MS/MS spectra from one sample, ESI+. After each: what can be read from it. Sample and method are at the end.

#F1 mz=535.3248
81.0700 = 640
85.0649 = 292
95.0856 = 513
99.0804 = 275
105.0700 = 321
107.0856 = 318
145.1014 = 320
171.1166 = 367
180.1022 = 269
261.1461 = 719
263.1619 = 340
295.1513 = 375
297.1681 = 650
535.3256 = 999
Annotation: By mass alone: 171.1166 C13H15+, 145.1014 C11H13+, 107.0856 C8H11+, 105.0700 C8H9+, 99.0804 C6H11O+, 95.0856 C7H11+, 85.0649 C5H9O+, 81.0700 C6H9+. Ranked ion formulas (unconfirmed): C28H48NaO8+ (score 0.11, explains 96%). Observed at 4.2 min.

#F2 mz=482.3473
81.0700 = 999 <C6H9+>
85.0649 = 460 <C5H9O+>
93.0700 = 482 <C7H9+>
95.0856 = 744 <C7H11+>
107.0856 = 485 <C8H11+>
119.0857 = 508 <C9H11+>
121.1014 = 455 <C9H13+>
131.0858 = 582 <C10H11+>
133.1014 = 634 <C10H13+>
135.1171 = 441 <C10H15+>
145.1014 = 607 <C11H13+>
149.0965 = 447 <C10H13O+>
189.0914 = 513 <C12H13O2+>
411.2898 = 633 <C27H39O3+ (loss of H9NO3)>
Annotation: The ion is C27H48NO6+. Class: Steroids and steroid derivatives. This scan alone may not settle the call. Observed at 4.3 min.

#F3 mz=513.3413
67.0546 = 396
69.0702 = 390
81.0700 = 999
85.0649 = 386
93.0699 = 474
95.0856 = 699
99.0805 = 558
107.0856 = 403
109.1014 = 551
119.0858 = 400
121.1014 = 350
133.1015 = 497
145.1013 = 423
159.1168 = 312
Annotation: By mass alone: 159.1168 C12H15+, 145.1013 C11H13+, 133.1015 C10H13+, 121.1014 C9H13+, 119.0858 C9H11+, 109.1014 C8H13+, 107.0856 C8H11+, 99.0805 C6H11O+, 95.0856 C7H11+, 93.0699 C7H9+, 85.0649 C5H9O+, 81.0700 C6H9+, 69.0702 C5H9+, 67.0546 C5H7+. Ranked ion formulas (unconfirmed): C28H49O8+ (score 0.46, explains 100%). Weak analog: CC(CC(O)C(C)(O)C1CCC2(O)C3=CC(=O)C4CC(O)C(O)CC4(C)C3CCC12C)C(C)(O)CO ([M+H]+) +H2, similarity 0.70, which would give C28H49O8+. Observed at 4.3 min.

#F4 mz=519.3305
81.0701 = 900 <C6H9+>
85.0649 = 331 <C5H9O+>
93.0699 = 402 <C7H9+>
95.0856 = 552 <C7H11+>
99.0805 = 293 <C6H11O+>
107.0856 = 336 <C8H11+>
109.1013 = 289 <C8H13+>
119.0859 = 302 <C9H11+>
121.1013 = 328 <C9H13+>
133.1016 = 340 <C10H13+>
135.1170 = 361 <C10H15+>
145.1017 = 318 <C11H13+>
159.1169 = 293 <C12H15+>
519.3303 = 999 <C30H47O7+ (precursor)>
Annotation: Best ion formula, uncertain: C30H47O7+. Observed at 4.3 min.

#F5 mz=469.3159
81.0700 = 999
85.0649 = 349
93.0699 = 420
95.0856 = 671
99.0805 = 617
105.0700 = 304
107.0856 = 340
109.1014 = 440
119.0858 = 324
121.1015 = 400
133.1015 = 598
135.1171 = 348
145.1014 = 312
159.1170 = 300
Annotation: Ranked ion formulas (unconfirmed): C26H45O7+ (score 0.84, explains 100%). Assuming C26H45O7+: fragment formulas: 159.1170 C12H15+, 145.1014 C11H13+, 135.1171 C10H15+, 133.1015 C10H13+, 121.1015 C9H13+, 119.0858 C9H11+, 109.1014 C8H13+, 107.0856 C8H11+, 105.0700 C8H9+, 99.0805 C6H11O+, 95.0856 C7H11+, 93.0699 C7H9+, 85.0649 C5H9O+, 81.0700 C6H9+. Observed at 4.4 min.

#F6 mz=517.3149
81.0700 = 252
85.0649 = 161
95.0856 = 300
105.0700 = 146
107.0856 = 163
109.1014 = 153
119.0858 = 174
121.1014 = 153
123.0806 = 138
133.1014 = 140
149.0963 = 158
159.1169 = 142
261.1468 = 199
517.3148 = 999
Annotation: By mass alone: 159.1169 C12H15+, 149.0963 C10H13O+, 133.1014 C10H13+, 123.0806 C8H11O+, 121.1014 C9H13+, 119.0858 C9H11+, 109.1014 C8H13+, 107.0856 C8H11+, 105.0700 C8H9+, 95.0856 C7H11+, 85.0649 C5H9O+, 81.0700 C6H9+. Observed at 4.4 min.

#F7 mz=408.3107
95.0856 = 130 <C7H11+>
107.0856 = 215 <C8H11+>
121.1014 = 163 <C9H13+>
147.1172 = 145 <C11H15+>
215.1795 = 370 <C16H23+>
309.2575 = 220 <C23H33+ (loss of CH9NO4)>
327.2683 = 977 <C23H35O+ (loss of CH7NO3)>
328.2716 = 282
337.2525 = 166 <C24H33O+ (loss of H9NO3)>
355.2632 = 525 <C24H35O2+ (loss of 2 H2O + NH3)>
356.2665 = 147
373.2738 = 999 <C24H37O3+ (loss of H2O + NH3)>
374.2770 = 303
391.2842 = 206 <C24H39O4+ (loss of NH3)>
Annotation: [M+NH4]+ of C24H38O4; best candidate, uncertain: 12-Ketolithocholic acid, CC(CCC(=O)O)C1CCC2C3CCC4CC(O)CCC4(C)C3CC(=O)C12C. Observed at 4.4 min.
Candidates for C24H38O4 [M+NH4]+, with the chance of each: 12-Ketolithocholic acid, CC(CCC(=O)O)C1CCC2C3CCC4CC(O)CCC4(C)C3CC(=O)C12C 0.55; 7beta-Hydroxy-12-oxo-5beta-cholan-24-oic Acid, CC(CCC(=O)O)C1CCC2C3C(O)CC4CCCCC4(C)C3CC(=O)C12C 0.07; 3a,7k-chenodeoxy-cholic-acid, CC(CCC(=O)O)C1CCC2C3C(=O)CC4CC(O)CCC4(C)C3CCC12C 0.06; something else 0.32

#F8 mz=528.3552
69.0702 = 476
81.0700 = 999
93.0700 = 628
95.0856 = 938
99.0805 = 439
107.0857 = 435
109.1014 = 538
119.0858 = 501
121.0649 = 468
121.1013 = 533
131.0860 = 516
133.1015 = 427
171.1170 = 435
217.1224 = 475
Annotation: By mass alone: 171.1170 C13H15+, 133.1015 C10H13+, 131.0860 C10H11+, 121.1013 C9H13+, 121.0649 C8H9O+, 119.0858 C9H11+, 109.1014 C8H13+, 107.0857 C8H11+, 99.0805 C6H11O+, 95.0856 C7H11+, 93.0700 C7H9+, 81.0700 C6H9+, 69.0702 C5H9+. Ranked ion formulas (unconfirmed): C28H50NO8+ (score 0.17, explains 100%). Observed at 4.5 min.

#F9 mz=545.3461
55.0547 = 174 <C4H7+>
67.0546 = 192 <C5H7+>
69.0703 = 248 <C5H9+>
81.0701 = 353 <C6H9+>
83.0857 = 218 <C6H11+>
93.0700 = 245 <C7H9+>
95.0856 = 323 <C7H11+>
99.0805 = 193 <C6H11O+>
107.0857 = 197 <C8H11+>
121.1014 = 243 <C9H13+>
135.1172 = 221 <C10H15+>
159.1172 = 178 <C12H15+>
180.1021 = 222
545.3466 = 999 <C32H49O7+ (precursor)>
Annotation: Best ion formula, uncertain: C32H49O7+. Observed at 4.5 min.

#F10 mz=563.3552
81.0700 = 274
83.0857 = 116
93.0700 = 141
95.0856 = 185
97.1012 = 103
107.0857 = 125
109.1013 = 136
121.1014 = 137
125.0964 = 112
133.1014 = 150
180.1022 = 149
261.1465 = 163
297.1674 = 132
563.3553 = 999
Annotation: By mass alone: 133.1014 C10H13+, 125.0964 C8H13O+, 121.1014 C9H13+, 109.1013 C8H13+, 107.0857 C8H11+, 97.1012 C7H13+, 95.0856 C7H11+, 93.0700 C7H9+, 83.0857 C6H11+, 81.0700 C6H9+. Observed at 4.5 min.

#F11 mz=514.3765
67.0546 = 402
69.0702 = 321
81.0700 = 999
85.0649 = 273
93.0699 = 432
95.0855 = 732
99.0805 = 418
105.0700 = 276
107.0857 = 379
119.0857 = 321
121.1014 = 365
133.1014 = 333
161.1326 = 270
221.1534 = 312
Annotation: By mass alone: 161.1326 C12H17+, 133.1014 C10H13+, 121.1014 C9H13+, 119.0857 C9H11+, 107.0857 C8H11+, 105.0700 C8H9+, 99.0805 C6H11O+, 95.0855 C7H11+, 93.0699 C7H9+, 85.0649 C5H9O+, 81.0700 C6H9+, 69.0702 C5H9+, 67.0546 C5H7+. Observed at 4.6 min.

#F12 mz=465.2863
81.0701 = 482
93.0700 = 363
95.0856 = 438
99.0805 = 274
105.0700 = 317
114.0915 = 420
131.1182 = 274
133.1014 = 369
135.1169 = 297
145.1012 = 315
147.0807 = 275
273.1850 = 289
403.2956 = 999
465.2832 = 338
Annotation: By mass alone: 145.1012 C11H13+, 135.1169 C10H15+, 133.1014 C10H13+, 131.1182 C6H15N2O+, 114.0915 C6H12NO+, 105.0700 C8H9+, 99.0805 C6H11O+, 95.0856 C7H11+, 93.0700 C7H9+, 81.0701 C6H9+. Observed at 4.6 min.

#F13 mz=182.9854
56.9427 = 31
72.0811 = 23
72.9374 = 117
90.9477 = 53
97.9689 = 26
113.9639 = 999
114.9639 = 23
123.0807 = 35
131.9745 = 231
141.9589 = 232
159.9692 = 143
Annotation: Reads as inorganic or metal-containing ion. Observed at 4.6 min.

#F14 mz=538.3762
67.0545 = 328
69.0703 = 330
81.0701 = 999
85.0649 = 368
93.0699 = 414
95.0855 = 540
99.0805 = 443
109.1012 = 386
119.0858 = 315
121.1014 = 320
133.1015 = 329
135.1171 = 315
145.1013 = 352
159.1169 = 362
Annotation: By mass alone: 159.1169 C12H15+, 145.1013 C11H13+, 135.1171 C10H15+, 133.1015 C10H13+, 121.1014 C9H13+, 119.0858 C9H11+, 109.1012 C8H13+, 99.0805 C6H11O+, 95.0855 C7H11+, 93.0699 C7H9+, 85.0649 C5H9O+, 81.0701 C6H9+, 69.0703 C5H9+, 67.0545 C5H7+. Ranked ion formulas (unconfirmed): C30H52NO7+ (score 0.24, explains 100%). Observed at 4.6 min.

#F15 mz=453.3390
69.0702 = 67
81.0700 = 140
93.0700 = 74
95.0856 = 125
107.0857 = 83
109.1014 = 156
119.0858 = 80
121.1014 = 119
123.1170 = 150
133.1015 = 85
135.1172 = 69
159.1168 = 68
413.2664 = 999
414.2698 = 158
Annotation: The ion is C30H45O3+. Much of the strong signal is not assigned to this ion. Observed at 4.7 min.

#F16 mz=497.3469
55.0547 = 295 <C4H7+>
67.0546 = 400 <C5H7+>
69.0703 = 350 <C5H9+>
81.0701 = 999 <C6H9+>
93.0700 = 484 <C7H9+>
95.0856 = 850 <C7H11+>
99.0805 = 454 <C6H11O+>
101.0599 = 296 <C5H9O2+>
107.0857 = 440 <C8H11+>
109.1014 = 378 <C8H13+>
111.0442 = 292 <C6H7O2+>
119.0858 = 304 <C9H11+>
121.1014 = 353 <C9H13+>
145.1015 = 278 <C11H13+>
Annotation: Best ion formula, uncertain: C28H49O7+. This scan alone may not settle the call. Observed at 4.9 min.

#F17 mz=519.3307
67.0546 = 128 <C5H7+>
69.0702 = 98 <C5H9+>
81.0701 = 272 <C6H9+>
91.8895 = 90
93.0699 = 149 <C7H9+>
95.0856 = 184 <C7H11+>
109.1014 = 112 <C8H13+>
119.0856 = 100 <C9H11+>
121.1015 = 156 <C9H13+>
133.1014 = 92 <C10H13+>
145.1014 = 91 <C11H13+>
205.1226 = 83 <C13H17O2+>
503.3375 = 86
519.3304 = 999 <C30H47O7+ (precursor)>
Annotation: Best ion formula, uncertain: C30H47O7+. Observed at 4.9 min.
Candidates for C30H46O7 [M+H]+, with the chance of each: Cucurbitacin F, CC(C)(O)C=CC(=O)C(C)(O)C1C(O)CC2(C)C3CC=C4C(CC(O)C(O)C4(C)C)C3(C)C(=O)CC12C 0.33; something else 0.67

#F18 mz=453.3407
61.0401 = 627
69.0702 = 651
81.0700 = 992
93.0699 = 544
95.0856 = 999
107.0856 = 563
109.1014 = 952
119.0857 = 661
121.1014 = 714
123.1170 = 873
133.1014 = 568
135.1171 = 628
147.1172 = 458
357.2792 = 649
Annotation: Best ion formula, uncertain: C26H46NO5+. The selected precursor is its M+1 isotope peak. Observed at 4.9 min.

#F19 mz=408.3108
107.0856 = 51 <C8H11+>
121.1013 = 54 <C9H13+>
135.1170 = 52 <C10H15+>
159.1169 = 62 <C12H15+>
213.1640 = 95 <C16H21+>
319.2421 = 108 <C24H31+ (loss of H11NO4)>
337.2526 = 488 <C24H33O+ (loss of H9NO3)>
338.2559 = 130
355.2632 = 999 <C24H35O2+ (loss of 2 H2O + NH3)>
356.2665 = 283
357.2799 = 53
373.2738 = 314 <C24H37O3+ (loss of H2O + NH3)>
374.2770 = 90
408.3109 = 67 <C24H42NO4+ (precursor)>
Annotation: Tentatively 7alpha-hydroxy-3-oxo-5beta-cholan-24-oate, CC(CCC(=O)O)C1CCC2C3C(O)CC4CC(=O)CCC4(C)C3CCC12C or a related isomer (C24H38O4, [M+NH4]+). Class: Steroids and steroid derivatives. Observed at 5.0 min.
Candidates for C24H38O4 [M+NH4]+, with the chance of each: Apocholic acid, CC(CCC(=O)O)C1CCC2=C3CCC4CC(O)CCC4(C)C3CC(O)C21C 0.30; 7alpha-hydroxy-3-oxo-5beta-cholan-24-oate, CC(CCC(=O)O)C1CCC2C3C(O)CC4CC(=O)CCC4(C)C3CCC12C 0.12; something else 0.58

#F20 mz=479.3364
67.0546 = 339 <C5H7+>
81.0701 = 999 <C6H9+>
93.0700 = 417 <C7H9+>
95.0856 = 777 <C7H11+>
99.0806 = 544 <C6H11O+>
107.0857 = 365 <C8H11+>
109.1013 = 370 <C8H13+>
119.0859 = 335 <C9H11+>
121.1014 = 363 <C9H13+>
149.0966 = 356 <C10H13O+>
151.0755 = 328 <C9H11O2+>
165.0911 = 539 <C10H13O2+>
193.0867 = 340 <C11H13O3+>
435.2486 = 557
Annotation: Ion C28H47O6+, likely [M+H]+ of C28H46O6; structure open. This scan alone may not settle the call. Observed at 5.0 min.

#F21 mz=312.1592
69.0702 = 108 <C5H9+>
84.0809 = 61 <C5H10N+ tetrahydropyridinium (piperidine type)>
86.0965 = 86 <C5H12N+ (*N1CCCCC1)>
112.0758 = 534 <C6H10NO+ (*C(=O)N1CCCCC1)>
131.0495 = 60 <C9H7O+>
141.0702 = 118 <C11H9+>
161.0598 = 55 <C10H9O2+>
164.1072 = 48 <C10H14NO+ (*C=CC=CC(=O)N1CCCCC1)>
169.0649 = 326 <C12H9O+>
197.0602 = 137 <C13H9O2+>
199.0758 = 152 <C13H11O2+ (*C=CC=CC=Cc1ccc2c(c1)OCO2)>
227.0703 = 999 <C14H11O3+ (*C(=O)C=CC=CC=Cc1ccc2c(c1)OCO2)>
228.0736 = 162
312.1595 = 306 <C19H22NO3+ (precursor)>
Annotation: Likely Piperettine, O=C(C=CC=CC=Cc1ccc2c(c1)OCO2)N1CCCCC1 (C19H21NO3, [M+H]+). Class: Benzodioxoles. Observed at 5.0 min.
Candidates for C19H21NO3 [M+H]+, with the chance of each: Piperettine, O=C(C=CC=CC=Cc1ccc2c(c1)OCO2)N1CCCCC1 0.72; something else 0.28

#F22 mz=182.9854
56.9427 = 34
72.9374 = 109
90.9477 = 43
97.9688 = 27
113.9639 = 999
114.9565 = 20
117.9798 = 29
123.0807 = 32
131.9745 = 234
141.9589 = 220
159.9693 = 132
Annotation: Reads as inorganic or metal-containing ion. Observed at 5.1 min.

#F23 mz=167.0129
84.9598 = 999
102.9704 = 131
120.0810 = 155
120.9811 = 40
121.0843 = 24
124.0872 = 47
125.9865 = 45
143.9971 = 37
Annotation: Probably not a sample metabolite as such: calcium adduct ion, CaC5H7N2O2+. Observed at 5.1 min.

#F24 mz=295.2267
57.0703 = 359 <C4H9+>
67.0546 = 461 <C5H7+>
69.0702 = 486 <C5H9+>
71.0858 = 331 <C5H11+>
81.0701 = 452 <C6H9+>
83.0857 = 465 <C6H11+>
90.9766 = 573
93.0699 = 298 <C7H9+>
95.0856 = 543 <C7H11+>
97.1013 = 340 <C7H13+>
107.0856 = 278 <C8H11+>
109.1014 = 378 <C8H13+>
277.2164 = 804 <C18H29O2+ (loss of H2O)>
295.2266 = 999 <C18H31O3+ (precursor)>
Annotation: Ion C18H31O3+, likely [M+H]+ of C18H30O3; structure open. Observed at 5.1 min.

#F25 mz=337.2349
81.0700 = 15 <C6H9+>
91.8875 = 9
91.8900 = 10
95.0856 = 25 <C7H11+>
99.0806 = 12 <C6H11O+>
109.1013 = 20 <C8H13+>
149.1325 = 12 <C11H17+>
195.0995 = 62 <C9H16NaO3+>
209.1156 = 42 <C10H18NaO3+>
209.1244 = 10
257.2020 = 11
273.2241 = 9
307.8714 = 10
337.2350 = 999 <C18H34NaO4+ (precursor)>
Annotation: Best ion formula, uncertain: C18H34NaO4+. Observed at 5.2 min.

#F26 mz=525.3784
67.0545 = 435 <C5H7+>
69.0702 = 407 <C5H9+>
81.0701 = 999 <C6H9+>
93.0698 = 331 <C7H9+>
95.0856 = 922 <C7H11+>
99.0805 = 284 <C6H11O+>
107.0855 = 316 <C8H11+>
109.1014 = 423 <C8H13+>
119.0858 = 281 <C9H11+>
121.1014 = 404 <C9H13+>
131.0859 = 286 <C10H11+>
133.1012 = 276 <C10H13+>
135.1171 = 248 <C10H15+>
251.2007 = 267 <C16H27O2+>
Annotation: Best ion formula, uncertain: C30H53O7+. Observed at 5.2 min.
Candidates for C30H52O7 [M+H]+, with the chance of each: Cubensic acid, CCC(C)CC(C=C(C)C(O)C(C)C=CC(O)C(C)C=CC(O)C(C)C=C(C)C(O)C(C)C(=O)O)CO 0.10; something else 0.90

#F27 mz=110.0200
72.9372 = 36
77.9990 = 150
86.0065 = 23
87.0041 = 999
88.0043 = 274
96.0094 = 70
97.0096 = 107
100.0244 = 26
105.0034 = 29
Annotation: Probably not a sample metabolite as such: magnesium adduct ion, MgC2H4N3O+. Observed at 5.3 min.

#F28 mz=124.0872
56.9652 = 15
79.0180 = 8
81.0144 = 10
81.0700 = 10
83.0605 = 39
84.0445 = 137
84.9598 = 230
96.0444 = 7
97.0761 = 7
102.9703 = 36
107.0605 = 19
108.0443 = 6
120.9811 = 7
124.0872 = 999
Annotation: Best ion formula, uncertain: C6H10N3+. Possibly formed in the source. Observed at 5.4 min.

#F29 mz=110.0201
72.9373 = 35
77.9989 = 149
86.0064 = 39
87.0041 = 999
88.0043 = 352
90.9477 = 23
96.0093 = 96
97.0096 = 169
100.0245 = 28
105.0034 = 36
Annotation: Probably not a sample metabolite as such: magnesium adduct ion, MgC2H4N3O+. Observed at 5.4 min.
